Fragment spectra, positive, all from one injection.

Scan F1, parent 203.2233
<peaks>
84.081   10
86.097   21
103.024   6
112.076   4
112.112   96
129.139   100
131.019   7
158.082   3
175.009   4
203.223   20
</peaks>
[M+H]+ of C10H26N4; best candidate, uncertain: Spermine, NCCCNCCCCNCCCN. This spectrum alone may not be enough to confirm it. Eluted at 31 s.
Peak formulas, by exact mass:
- 203.223 = precursor
- 129.139 = C7H17N2+ loss of C3H10N2
- 86.097 = C5H12N+
- 84.081 = C5H10N+
Candidates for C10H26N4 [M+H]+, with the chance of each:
- Spermine, NCCCNCCCCNCCCN (0.54)
- not listed (0.46)

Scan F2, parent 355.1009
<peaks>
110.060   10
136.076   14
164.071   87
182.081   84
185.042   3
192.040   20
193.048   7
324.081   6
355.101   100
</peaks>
C14H20NaO9+; most likely C14H20O9 as [M+Na]+. No structure assigned. Much of the strong signal is not assigned to this ion. Eluted at 38 s.

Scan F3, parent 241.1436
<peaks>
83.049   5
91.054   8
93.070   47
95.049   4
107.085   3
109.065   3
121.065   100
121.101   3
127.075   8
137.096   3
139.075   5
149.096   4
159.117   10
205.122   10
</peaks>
C13H21O4+; most likely C13H20O4 as [M+H]+. No structure assigned. Eluted at 90 s.
Peak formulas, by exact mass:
- 205.122 = C13H17O2+ loss of 2 H2O
- 159.117 = C12H15+ loss of CH6O4
- 149.096 = C10H13O+ loss of C3H8O3
- 139.075 = C8H11O2+
- 127.075 = C7H11O2+
- 121.065 = C8H9O+
- 93.070 = C7H9+
- 91.054 = C7H7+
- 83.049 = C5H7O+

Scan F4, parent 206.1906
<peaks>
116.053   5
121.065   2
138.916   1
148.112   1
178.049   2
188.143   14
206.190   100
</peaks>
Tentative composition C14H24N+. Eluted at 96 s.

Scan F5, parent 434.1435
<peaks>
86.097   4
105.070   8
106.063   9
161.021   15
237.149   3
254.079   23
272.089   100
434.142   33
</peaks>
Losses from the precursor: C6H10O5 to 272.089, C6H12O6 to 254.079. Low-mass fragments fit 105.070 C8H9+. Ranked ion formulas (unconfirmed): C14H29NO12P+ (score 0.28, explains 93%); C19H25NNaO9+ (score 0.18, explains 93%). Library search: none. Eluted at 136 s.

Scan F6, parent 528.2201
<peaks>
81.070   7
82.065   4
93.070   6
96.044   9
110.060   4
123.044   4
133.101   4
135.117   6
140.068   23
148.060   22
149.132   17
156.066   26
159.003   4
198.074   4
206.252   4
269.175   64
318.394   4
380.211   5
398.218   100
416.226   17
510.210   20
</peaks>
Losses from the precursor: H2O to 510.210. Low-mass fragments fit 156.066 C7H10NO3+, 149.132 C11H17+, 135.117 C10H15+, 96.044 C5H6NO+, 93.070 C7H9+, 81.070 C6H9+. No confident formula. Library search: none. Eluted at 146 s.

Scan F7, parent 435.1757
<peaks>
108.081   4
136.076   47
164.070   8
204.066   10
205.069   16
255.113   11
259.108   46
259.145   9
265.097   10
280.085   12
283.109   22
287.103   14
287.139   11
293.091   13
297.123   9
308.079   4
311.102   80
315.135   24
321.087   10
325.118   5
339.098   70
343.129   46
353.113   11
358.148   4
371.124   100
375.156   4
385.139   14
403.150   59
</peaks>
C21H27N2O8+; most likely C21H26N2O8 as [M+H]+. No structure assigned. Eluted at 181 s.
Peak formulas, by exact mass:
- 403.150 = C20H23N2O7+ loss of CH4O
- 385.139 = C20H21N2O6+ loss of CH6O2
- 375.156 = C19H23N2O6+ loss of C2H4O2
- 371.124 = C19H19N2O6+ loss of C2H8O2
- 353.113 = C19H17N2O5+ loss of C2H10O3
- 343.129 = C18H19N2O5+ loss of C3H8O3
- 339.098 = C18H15N2O5+ loss of C3H12O3
- 325.118 = C18H17N2O4+
- 321.087 = C18H13N2O4+
- 315.135 = C17H19N2O4+
- 297.123 = C17H17N2O3+
- 287.139 = C16H19N2O3+
- 287.103 = C15H15N2O4+
- 259.145 = C15H19N2O2+
- 259.108 = C14H15N2O3+
- 255.113 = C15H15N2O2+
- 204.066 = C11H10NO3+
- 164.070 = C9H10NO2+
- 136.076 = C8H10NO+

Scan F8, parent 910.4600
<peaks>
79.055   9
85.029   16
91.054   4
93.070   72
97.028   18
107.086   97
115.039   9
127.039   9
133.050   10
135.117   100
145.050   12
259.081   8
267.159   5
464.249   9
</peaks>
Low-mass fragments fit 145.050 C6H9O4+, 135.117 C10H15+, 133.050 C5H9O4+, 127.039 C6H7O3+, 115.039 C5H7O3+, 107.086 C8H11+, 97.028 C5H5O2+, 93.070 C7H9+, 85.029 C4H5O2+, 79.055 C6H7+. No confident formula. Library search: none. Eluted at 186 s.

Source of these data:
Organism: Cucumis melo
MS platform: q-exactive
Time: 45 days plant
Treatment: untreated seeds (control)
Material: stem
Title: Bacterized plants 2 - control and 3610
Keywords: Bacillus, melon
